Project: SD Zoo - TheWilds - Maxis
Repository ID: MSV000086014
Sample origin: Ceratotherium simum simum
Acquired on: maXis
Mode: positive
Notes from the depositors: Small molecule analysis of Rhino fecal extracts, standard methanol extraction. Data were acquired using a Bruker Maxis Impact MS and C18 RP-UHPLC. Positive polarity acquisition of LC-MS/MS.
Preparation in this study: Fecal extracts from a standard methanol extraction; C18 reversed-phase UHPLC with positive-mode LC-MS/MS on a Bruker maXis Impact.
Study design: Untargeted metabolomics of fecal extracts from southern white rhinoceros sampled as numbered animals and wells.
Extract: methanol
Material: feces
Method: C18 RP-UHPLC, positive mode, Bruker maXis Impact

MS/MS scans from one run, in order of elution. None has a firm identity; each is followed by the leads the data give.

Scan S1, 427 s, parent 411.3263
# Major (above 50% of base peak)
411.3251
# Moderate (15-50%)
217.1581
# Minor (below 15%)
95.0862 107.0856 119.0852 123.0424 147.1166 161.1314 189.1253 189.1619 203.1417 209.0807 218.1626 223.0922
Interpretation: Tentative composition C28H43O2+.

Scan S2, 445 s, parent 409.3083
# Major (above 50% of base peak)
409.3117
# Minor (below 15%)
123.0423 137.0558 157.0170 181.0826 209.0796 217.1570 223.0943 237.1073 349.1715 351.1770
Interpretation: Tentative composition C28H41O2+. This scan alone may not settle the call.

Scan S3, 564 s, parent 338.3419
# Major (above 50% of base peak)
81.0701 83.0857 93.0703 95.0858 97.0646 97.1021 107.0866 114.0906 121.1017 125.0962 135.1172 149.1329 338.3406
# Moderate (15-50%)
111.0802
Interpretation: Likely formula C22H43NO ([M+H]+, ion C22H44NO+). Likely class: Fatty Acyls. (p = 0.95).
Peak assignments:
338.3406 = C22H44NO+ precursor
149.1329 = C11H17+
135.1172 = C10H15+
125.0962 = C8H13O+
121.1017 = C9H13+
111.0802 = C7H11O+
107.0866 = C8H11+
97.1021 = C7H13+
97.0646 = C6H9O+
95.0858 = C7H11+
93.0703 = C7H9+
83.0857 = C6H11+
81.0701 = C6H9+

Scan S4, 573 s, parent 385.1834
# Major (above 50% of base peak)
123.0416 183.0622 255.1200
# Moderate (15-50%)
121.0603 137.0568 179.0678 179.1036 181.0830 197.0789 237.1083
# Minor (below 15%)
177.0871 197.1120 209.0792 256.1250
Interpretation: Formula: undetermined. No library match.

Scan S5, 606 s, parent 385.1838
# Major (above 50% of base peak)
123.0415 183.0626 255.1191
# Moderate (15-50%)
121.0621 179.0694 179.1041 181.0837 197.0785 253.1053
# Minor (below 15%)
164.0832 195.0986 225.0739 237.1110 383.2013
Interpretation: Tentative composition C17H30NaO8+. (p = 0.60).
Peak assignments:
253.1053 = C11H18NaO5+
237.1110 = C11H18NaO4+
225.0739 = C9H14NaO5+
197.0785 = C8H14NaO4+
183.0626 = C7H12NaO4+
181.0837 = C8H14NaO3+
179.1041 = C9H16NaO2+
164.0832 = C10H12O2+•
121.0621 = C6H10NaO+

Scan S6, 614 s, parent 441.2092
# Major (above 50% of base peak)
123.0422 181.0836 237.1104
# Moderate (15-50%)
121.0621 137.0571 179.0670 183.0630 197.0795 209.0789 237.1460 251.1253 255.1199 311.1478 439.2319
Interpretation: Likely formula C20H34O9 ([M+Na]+, ion C20H34NaO9+). This scan alone may not settle the call. (p = 0.81).
Peak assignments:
311.1478 = C14H24NaO6+
255.1199 = C11H20NaO5+
251.1253 = C12H20NaO4+
237.1460 = C12H22NaO3+
237.1104 = C11H18NaO4+
209.0789 = C9H14NaO4+
197.0795 = C8H14NaO4+
183.0630 = C7H12NaO4+
181.0836 = C8H14NaO3+
137.0571 = C6H10NaO2+
121.0621 = C6H10NaO+

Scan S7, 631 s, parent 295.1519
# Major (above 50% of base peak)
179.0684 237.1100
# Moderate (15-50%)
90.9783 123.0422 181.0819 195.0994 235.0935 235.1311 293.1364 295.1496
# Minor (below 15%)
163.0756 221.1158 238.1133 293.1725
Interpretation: Tentative composition C14H24NaO5+. (p = 0.80).
Possible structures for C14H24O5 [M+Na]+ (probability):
1,2-bis[(4S)-2,2-dimethyl-1,3-dioxolan-4-yl]but-3-en-2-ol, C=CC(O)(CC1COC(C)(C)O1)C1COC(C)(C)O1, p=0.16
not listed, p=0.84
Peak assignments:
295.1496 = C14H24NaO5+ precursor
237.1100 = C11H18NaO4+
235.1311 = C12H20NaO3+
221.1158 = C11H18NaO3+
195.0994 = C9H16NaO3+
179.0684 = C8H12NaO3+
90.9783 = C3NaO2+

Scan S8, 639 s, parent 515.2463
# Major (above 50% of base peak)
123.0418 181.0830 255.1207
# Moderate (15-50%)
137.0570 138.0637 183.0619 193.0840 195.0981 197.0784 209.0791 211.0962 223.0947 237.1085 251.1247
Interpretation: Tentative composition C21H35N6O9+. The call may need more than this one scan. (p = 0.79).
Peak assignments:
255.1207 = C9H15N6O3+
237.1085 = C8H17N2O6+
223.0947 = C8H11N6O2+
211.0962 = C11H15O4+
209.0791 = C7H9N6O2+
197.0784 = C6H9N6O2+
195.0981 = C6H15N2O5+
193.0840 = C7H9N6O+
183.0619 = C4H11N2O6+

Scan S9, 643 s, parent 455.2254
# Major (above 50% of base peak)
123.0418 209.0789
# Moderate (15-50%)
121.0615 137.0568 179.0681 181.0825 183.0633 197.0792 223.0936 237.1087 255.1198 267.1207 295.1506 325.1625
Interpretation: Likely formula C21H36O9 ([M+Na]+, ion C21H36NaO9+). (p = 0.89).
Peak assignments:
325.1625 = C15H26NaO6+
267.1207 = C12H20NaO5+
209.0789 = C9H14NaO4+
197.0792 = C8H14NaO4+
183.0633 = C7H12NaO4+
179.0681 = C8H12NaO3+
137.0568 = C6H10NaO2+

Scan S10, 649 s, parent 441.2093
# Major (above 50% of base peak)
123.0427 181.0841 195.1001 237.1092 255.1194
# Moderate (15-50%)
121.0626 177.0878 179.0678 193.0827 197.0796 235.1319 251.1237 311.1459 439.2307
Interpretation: Formula: undetermined. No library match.

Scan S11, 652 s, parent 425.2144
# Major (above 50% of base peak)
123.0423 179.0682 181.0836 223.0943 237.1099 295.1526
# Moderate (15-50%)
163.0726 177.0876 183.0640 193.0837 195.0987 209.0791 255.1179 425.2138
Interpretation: Likely formula C20H34O8 ([M+Na]+, ion C20H34NaO8+). (p = 0.90).
Peak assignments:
425.2138 = C20H34NaO8+ precursor
295.1526 = C14H24NaO5+
237.1099 = C11H18NaO4+
223.0943 = C10H16NaO4+
209.0791 = C9H14NaO4+
195.0987 = C9H16NaO3+
193.0837 = C9H14NaO3+
183.0640 = C7H12NaO4+
181.0836 = C8H14NaO3+
179.0682 = C8H12NaO3+
163.0726 = C8H12NaO2+

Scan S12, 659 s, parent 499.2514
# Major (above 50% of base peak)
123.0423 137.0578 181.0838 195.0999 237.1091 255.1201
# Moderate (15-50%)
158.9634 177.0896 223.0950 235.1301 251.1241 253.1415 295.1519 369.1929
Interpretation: Tentative composition C23H40NaO10+. This scan alone may not settle the call. (p = 0.70).
Peak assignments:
369.1929 = C19H29O7+
295.1519 = C14H24NaO5+
255.1201 = C11H20NaO5+
253.1415 = C12H22NaO4+
235.1301 = C12H20NaO3+
223.0950 = C10H16NaO4+
195.0999 = C9H16NaO3+
181.0838 = C8H14NaO3+
177.0896 = C9H14NaO2+
137.0578 = C6H10NaO2+

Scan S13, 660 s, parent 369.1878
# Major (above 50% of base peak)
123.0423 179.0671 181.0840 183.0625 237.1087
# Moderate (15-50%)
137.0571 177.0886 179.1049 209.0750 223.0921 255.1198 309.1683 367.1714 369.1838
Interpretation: Tentative composition C17H30NaO7+. This ion alone may not settle the call. (p = 0.77).
Peak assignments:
309.1683 = C15H26NaO5+
183.0625 = C7H12NaO4+
181.0840 = C8H14NaO3+
179.1049 = C9H16NaO2+
177.0886 = C9H14NaO2+
137.0571 = C6H10NaO2+

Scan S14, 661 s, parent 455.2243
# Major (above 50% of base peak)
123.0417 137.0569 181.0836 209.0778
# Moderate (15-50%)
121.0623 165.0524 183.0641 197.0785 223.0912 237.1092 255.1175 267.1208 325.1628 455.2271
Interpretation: Likely formula C21H36O9 ([M+Na]+, ion C21H36NaO9+). (p = 0.82).
Peak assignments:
455.2271 = C21H36NaO9+ precursor
325.1628 = C15H26NaO6+
267.1208 = C12H20NaO5+
197.0785 = C8H14NaO4+
183.0641 = C7H12NaO4+
181.0836 = C8H14NaO3+
165.0524 = C7H10NaO3+
137.0569 = C6H10NaO2+
121.0623 = C6H10NaO+

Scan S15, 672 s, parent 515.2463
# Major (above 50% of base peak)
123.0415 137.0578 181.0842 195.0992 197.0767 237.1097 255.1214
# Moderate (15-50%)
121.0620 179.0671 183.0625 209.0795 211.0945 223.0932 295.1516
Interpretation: Tentative composition C21H35N6O9+. The call may need more than this one scan. (p = 0.76).
Peak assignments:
255.1214 = C9H15N6O3+
223.0932 = C7H15N2O6+
211.0945 = C7H11N6O2+
209.0795 = C7H9N6O2+
197.0767 = C5H13N2O6+
195.0992 = C7H11N6O+
181.0842 = C6H9N6O+
121.0620 = C3H9N2O3+
